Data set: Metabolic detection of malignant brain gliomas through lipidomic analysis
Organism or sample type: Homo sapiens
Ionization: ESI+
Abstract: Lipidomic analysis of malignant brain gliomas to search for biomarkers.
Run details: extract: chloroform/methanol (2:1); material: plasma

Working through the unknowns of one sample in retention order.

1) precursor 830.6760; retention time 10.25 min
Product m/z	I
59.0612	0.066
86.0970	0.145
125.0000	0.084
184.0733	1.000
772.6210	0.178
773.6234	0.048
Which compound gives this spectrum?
By mass alone: 86.0970 C5H12N+, 59.0612 C2H7N2+. No formula scored well. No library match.

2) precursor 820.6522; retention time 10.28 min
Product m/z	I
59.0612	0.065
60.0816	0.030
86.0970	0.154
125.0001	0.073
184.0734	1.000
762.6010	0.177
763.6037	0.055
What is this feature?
By mass alone: 86.0970 C5H12N+, 59.0612 C2H7N2+. No formula scored well. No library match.

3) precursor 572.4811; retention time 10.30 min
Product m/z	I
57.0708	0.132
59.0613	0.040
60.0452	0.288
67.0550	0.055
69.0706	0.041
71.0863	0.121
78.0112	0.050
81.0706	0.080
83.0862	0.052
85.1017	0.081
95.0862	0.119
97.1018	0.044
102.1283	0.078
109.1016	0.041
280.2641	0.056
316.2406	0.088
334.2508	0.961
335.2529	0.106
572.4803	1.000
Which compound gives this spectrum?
By mass alone: 102.1283 C6H16N+, 95.0862 C7H11+, 85.1017 C6H13+, 83.0862 C6H11+, 81.0706 C6H9+, 71.0863 C5H11+, 67.0550 C5H7+, 60.0452 C2H6NO+, 57.0708 C4H9+. Tentative formulas, best first: C33H67NO4P+, score 0.08. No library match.

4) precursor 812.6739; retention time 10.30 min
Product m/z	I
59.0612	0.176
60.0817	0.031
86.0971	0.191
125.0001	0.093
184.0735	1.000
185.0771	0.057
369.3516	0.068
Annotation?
By mass alone: 86.0971 C5H12N+, 59.0612 C2H7N2+. No formula scored well. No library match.

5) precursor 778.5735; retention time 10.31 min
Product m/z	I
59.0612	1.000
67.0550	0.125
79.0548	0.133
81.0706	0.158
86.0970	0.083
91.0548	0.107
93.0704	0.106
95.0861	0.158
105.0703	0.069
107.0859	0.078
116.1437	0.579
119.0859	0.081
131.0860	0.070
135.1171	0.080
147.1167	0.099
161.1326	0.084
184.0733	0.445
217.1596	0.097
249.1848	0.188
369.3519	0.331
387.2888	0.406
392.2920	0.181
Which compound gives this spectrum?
Best ion formula, uncertain: C45H81NO7P+. Class: Glycerophospholipids.
Fragment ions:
m/z 392.2920 C20H43NO4P+
m/z 387.2888 C25H39O3+
m/z 369.3519 C27H45+
m/z 249.1848 C16H25O2+
m/z 217.1596 C15H21O+
m/z 161.1326 C12H17+
m/z 147.1167 C11H15+
m/z 135.1171 C10H15+
m/z 131.0860 C10H11+
m/z 119.0859 C9H11+
m/z 116.1437 C7H18N+
m/z 107.0859 C8H11+
m/z 105.0703 C8H9+
m/z 95.0861 C7H11+
m/z 93.0704 C7H9+
m/z 91.0548 C7H7+
m/z 86.0970 C5H12N+
m/z 81.0706 C6H9+
m/z 79.0548 C6H7+
m/z 67.0550 C5H7+

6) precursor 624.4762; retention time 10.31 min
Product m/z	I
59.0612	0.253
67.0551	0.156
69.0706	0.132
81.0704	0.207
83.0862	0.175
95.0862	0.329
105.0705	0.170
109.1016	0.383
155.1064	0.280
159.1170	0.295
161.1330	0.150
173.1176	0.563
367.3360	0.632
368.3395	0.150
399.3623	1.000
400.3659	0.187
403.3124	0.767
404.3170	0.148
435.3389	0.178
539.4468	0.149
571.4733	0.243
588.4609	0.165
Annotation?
Losses from the precursor: 2 H2O to 588.4609. By mass alone: 161.1330 C12H17+, 159.1170 C12H15+, 109.1016 C8H13+, 105.0705 C8H9+, 95.0862 C7H11+, 83.0862 C6H11+, 81.0704 C6H9+, 69.0706 C5H9+, 67.0551 C5H7+, 59.0612 C2H7N2+. No formula scored well. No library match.

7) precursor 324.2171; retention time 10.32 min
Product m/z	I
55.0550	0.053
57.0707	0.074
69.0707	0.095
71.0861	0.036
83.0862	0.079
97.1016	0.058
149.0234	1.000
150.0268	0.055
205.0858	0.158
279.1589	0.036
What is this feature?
[M+NH4]+ of C18H26O4; a weak lead is 2-O-(3-methylbutyl) 1-O-pentyl benzene-1,2-dicarboxylate, CCCCCOC(=O)c1ccccc1C(=O)OCCC(C)C or something close to it. Class: Benzene and substituted derivatives.
Fragment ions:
m/z 149.0234 C8H5O3+
m/z 97.1016 C7H13+
m/z 83.0862 C6H11+
m/z 69.0707 C5H9+
m/z 57.0707 C4H9+
m/z 55.0550 C4H7+

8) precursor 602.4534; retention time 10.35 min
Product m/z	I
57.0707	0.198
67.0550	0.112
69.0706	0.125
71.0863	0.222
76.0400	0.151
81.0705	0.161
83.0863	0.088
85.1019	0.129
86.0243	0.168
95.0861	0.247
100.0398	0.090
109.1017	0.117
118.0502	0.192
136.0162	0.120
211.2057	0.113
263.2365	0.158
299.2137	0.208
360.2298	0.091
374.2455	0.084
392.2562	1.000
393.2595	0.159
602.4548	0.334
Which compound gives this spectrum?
Tentative formulas, best first: C33H65NO6P+, score 0.58. Assuming C33H65NO6P+: fragments: 392.2562 C19H39NO5P+, 374.2455 C19H37NO4P+, 360.2298 C18H35NO4P+, 263.2365 C18H31O+, 211.2057 C14H27O+, 136.0162 C3H7NO3P+, 118.0502 C4H8NO3+, 109.1017 C8H13+, 100.0398 C4H6NO2+, 95.0861 C7H11+, 86.0243 C3H4NO2+, 85.1019 C6H13+, 83.0863 C6H11+, 81.0705 C6H9+, 76.0400 C2H6NO2+, 71.0863 C5H11+, 69.0706 C5H9+, 67.0550 C5H7+, 57.0707 C4H9+. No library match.

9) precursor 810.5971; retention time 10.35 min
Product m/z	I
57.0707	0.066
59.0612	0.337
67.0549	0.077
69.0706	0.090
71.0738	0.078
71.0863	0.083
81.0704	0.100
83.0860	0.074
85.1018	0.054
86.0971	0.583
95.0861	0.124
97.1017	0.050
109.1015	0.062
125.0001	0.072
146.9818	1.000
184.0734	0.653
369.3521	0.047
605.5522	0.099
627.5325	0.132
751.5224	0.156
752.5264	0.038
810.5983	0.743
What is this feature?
Ion formula C46H85NO8P+; adduct and structure open. A better scan would help confirm this.

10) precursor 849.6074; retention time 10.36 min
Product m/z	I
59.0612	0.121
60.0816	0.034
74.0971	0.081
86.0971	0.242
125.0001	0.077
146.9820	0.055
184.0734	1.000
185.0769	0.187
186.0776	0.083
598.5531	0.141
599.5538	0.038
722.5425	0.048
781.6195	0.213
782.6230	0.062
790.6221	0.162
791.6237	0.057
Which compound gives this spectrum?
By mass alone: 86.0971 C5H12N+, 74.0971 C4H12N+, 59.0612 C2H7N2+. No formula scored well. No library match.

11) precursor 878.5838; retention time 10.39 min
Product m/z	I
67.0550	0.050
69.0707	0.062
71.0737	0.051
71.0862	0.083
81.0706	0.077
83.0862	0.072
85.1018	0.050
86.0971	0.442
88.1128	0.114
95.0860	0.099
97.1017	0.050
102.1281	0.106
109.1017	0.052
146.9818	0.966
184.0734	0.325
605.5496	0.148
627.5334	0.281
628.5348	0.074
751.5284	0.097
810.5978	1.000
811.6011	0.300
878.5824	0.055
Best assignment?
By mass alone: 109.1017 C8H13+, 102.1281 C6H16N+, 95.0860 C7H11+, 88.1128 C5H14N+, 86.0971 C5H12N+, 83.0862 C6H11+, 81.0706 C6H9+, 71.0862 C5H11+, 69.0707 C5H9+, 67.0550 C5H7+. No formula scored well. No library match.

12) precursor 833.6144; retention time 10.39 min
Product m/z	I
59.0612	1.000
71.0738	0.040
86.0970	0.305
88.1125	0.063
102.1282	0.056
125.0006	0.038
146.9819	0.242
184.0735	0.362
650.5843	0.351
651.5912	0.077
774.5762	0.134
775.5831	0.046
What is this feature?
By mass alone: 102.1282 C6H16N+, 88.1125 C5H14N+, 86.0970 C5H12N+, 59.0612 C2H7N2+. No formula scored well. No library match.

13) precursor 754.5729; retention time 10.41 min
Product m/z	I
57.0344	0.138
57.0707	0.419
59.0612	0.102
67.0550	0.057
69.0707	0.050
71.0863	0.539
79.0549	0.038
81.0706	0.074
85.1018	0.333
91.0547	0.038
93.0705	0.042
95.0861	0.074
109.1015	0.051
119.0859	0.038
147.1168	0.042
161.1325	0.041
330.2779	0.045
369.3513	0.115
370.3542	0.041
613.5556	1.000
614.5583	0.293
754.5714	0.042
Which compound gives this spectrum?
Best ion formula, uncertain: C43H81NO7P+.
Fragment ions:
m/z 754.5714 C43H81NO7P+ precursor
m/z 613.5556 C41H73O3+
m/z 369.3513 C27H45+
m/z 161.1325 C12H17+
m/z 147.1168 C11H15+
m/z 109.1015 C8H13+
m/z 95.0861 C7H11+
m/z 93.0705 C7H9+
m/z 85.1018 C6H13+
m/z 81.0706 C6H9+
m/z 71.0863 C5H11+
m/z 69.0707 C5H9+
m/z 67.0550 C5H7+
m/z 57.0707 C4H9+
m/z 57.0344 C3H5O+

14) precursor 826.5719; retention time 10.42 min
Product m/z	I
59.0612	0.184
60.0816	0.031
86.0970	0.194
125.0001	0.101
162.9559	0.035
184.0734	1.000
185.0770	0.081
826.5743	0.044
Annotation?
Probably PC 36:1, C44H86NO8P, as [M+K]+. Another ion of the same compound would help confirm this.
Fragment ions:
m/z 826.5743 C44H86KNO8P+ precursor
m/z 86.0970 C5H12N+

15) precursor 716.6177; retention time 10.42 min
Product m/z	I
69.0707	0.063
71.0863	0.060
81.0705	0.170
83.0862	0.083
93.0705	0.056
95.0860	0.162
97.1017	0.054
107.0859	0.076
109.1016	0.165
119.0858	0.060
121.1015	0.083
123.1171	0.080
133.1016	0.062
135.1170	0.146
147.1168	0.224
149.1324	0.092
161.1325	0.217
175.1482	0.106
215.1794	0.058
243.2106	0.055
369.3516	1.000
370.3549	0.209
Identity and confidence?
Tentative formulas, best first: C45H82NO5+, score 0.68. If right, neutral C45H78O5, [M+NH4]+. Assuming C45H82NO5+: fragment formulas: 369.3516 C27H45+, 243.2106 C18H27+, 215.1794 C16H23+, 175.1482 C13H19+, 161.1325 C12H17+, 149.1324 C11H17+, 147.1168 C11H15+, 135.1170 C10H15+, 133.1016 C10H13+, 123.1171 C9H15+, 121.1015 C9H13+, 119.0858 C9H11+, 109.1016 C8H13+, 107.0859 C8H11+, 97.1017 C7H13+, 95.0860 C7H11+, 93.0705 C7H9+, 83.0862 C6H11+, 81.0705 C6H9+, 71.0863 C5H11+, 69.0707 C5H9+. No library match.

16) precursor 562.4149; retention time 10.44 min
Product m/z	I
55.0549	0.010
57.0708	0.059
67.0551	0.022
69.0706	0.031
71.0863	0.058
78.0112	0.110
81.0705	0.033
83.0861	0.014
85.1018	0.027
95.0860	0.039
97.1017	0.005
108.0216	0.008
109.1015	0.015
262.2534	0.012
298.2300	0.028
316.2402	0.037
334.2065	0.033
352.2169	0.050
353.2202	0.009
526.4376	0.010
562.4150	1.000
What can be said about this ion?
By mass alone: 109.1015 C8H13+, 95.0860 C7H11+, 85.1018 C6H13+, 83.0861 C6H11+, 81.0705 C6H9+, 71.0863 C5H11+, 69.0706 C5H9+, 67.0551 C5H7+, 57.0708 C4H9+, 55.0549 C4H7+. No formula scored well. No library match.

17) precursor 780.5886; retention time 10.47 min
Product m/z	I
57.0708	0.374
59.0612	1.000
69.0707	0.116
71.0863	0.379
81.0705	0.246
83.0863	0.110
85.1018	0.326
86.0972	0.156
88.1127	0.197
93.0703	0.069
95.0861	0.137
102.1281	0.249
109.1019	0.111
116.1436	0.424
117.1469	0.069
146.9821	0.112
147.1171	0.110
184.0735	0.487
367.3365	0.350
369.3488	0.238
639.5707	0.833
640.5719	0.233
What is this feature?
Best ion formula, uncertain: C45H83NO7P+. Class: Glycerophospholipids.
Fragment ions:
m/z 639.5707 C43H75O3+
m/z 367.3365 C27H43+
m/z 147.1171 C11H15+
m/z 116.1436 C7H18N+
m/z 109.1019 C8H13+
m/z 102.1281 C6H16N+
m/z 95.0861 C7H11+
m/z 93.0703 C7H9+
m/z 88.1127 C5H14N+
m/z 86.0972 C5H12N+
m/z 85.1018 C6H13+
m/z 83.0863 C6H11+
m/z 81.0705 C6H9+
m/z 71.0863 C5H11+
m/z 69.0707 C5H9+
m/z 57.0708 C4H9+

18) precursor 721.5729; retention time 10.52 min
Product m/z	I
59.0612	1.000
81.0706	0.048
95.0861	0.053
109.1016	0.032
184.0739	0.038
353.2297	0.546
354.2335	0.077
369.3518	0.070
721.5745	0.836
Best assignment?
By mass alone: 95.0861 C7H11+, 59.0612 C2H7N2+. Tentative formulas, best first: C42H77N2O7+, score 0.16. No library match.

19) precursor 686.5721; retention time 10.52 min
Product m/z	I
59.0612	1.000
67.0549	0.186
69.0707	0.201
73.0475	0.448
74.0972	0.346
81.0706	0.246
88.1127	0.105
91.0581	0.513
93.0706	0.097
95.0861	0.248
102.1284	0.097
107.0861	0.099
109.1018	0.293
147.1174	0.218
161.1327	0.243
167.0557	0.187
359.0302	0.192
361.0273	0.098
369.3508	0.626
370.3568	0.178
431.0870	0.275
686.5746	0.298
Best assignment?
Best ion formula, uncertain: C43H76NO5+.

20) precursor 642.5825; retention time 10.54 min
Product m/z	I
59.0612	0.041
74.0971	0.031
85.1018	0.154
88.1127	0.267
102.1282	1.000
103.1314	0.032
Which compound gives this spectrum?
Best ion formula, uncertain: C42H76NO3+.
Fragment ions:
m/z 85.1018 C6H13+

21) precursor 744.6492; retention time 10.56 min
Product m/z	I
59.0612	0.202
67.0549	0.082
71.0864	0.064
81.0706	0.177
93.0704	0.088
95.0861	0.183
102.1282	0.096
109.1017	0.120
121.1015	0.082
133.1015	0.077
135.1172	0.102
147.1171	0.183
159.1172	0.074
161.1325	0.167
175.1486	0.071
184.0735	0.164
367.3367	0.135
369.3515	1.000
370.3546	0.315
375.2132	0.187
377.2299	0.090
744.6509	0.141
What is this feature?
C47H86NO5+; most likely C47H82O5 as [M+NH4]+. No structure assigned.
Fragment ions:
m/z 744.6509 C47H86NO5+ precursor
m/z 369.3515 C27H45+
m/z 367.3367 C27H43+
m/z 175.1486 C13H19+
m/z 161.1325 C12H17+
m/z 159.1172 C12H15+
m/z 147.1171 C11H15+
m/z 135.1172 C10H15+
m/z 133.1015 C10H13+
m/z 121.1015 C9H13+
m/z 109.1017 C8H13+
m/z 95.0861 C7H11+
m/z 93.0704 C7H9+
m/z 81.0706 C6H9+
m/z 71.0864 C5H11+
m/z 67.0549 C5H7+

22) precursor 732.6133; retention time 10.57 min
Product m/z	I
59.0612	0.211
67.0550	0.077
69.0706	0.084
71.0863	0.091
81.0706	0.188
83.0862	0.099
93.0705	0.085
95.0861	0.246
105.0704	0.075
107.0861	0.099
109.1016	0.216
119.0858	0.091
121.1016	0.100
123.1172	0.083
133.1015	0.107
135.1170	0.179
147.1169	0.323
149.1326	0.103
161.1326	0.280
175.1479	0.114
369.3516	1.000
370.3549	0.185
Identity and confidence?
A weak lead: CE 18:1;O4, C45H78O6, [M+NH4]+.
Fragment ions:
m/z 369.3516 C27H45+
m/z 175.1479 C13H19+
m/z 161.1326 C12H17+
m/z 149.1326 C11H17+
m/z 147.1169 C11H15+
m/z 135.1170 C10H15+
m/z 133.1015 C10H13+
m/z 123.1172 C9H15+
m/z 121.1016 C9H13+
m/z 119.0858 C9H11+
m/z 109.1016 C8H13+
m/z 107.0861 C8H11+
m/z 105.0704 C8H9+
m/z 95.0861 C7H11+
m/z 93.0705 C7H9+
m/z 83.0862 C6H11+
m/z 81.0706 C6H9+
m/z 71.0863 C5H11+
m/z 69.0706 C5H9+
m/z 67.0550 C5H7+
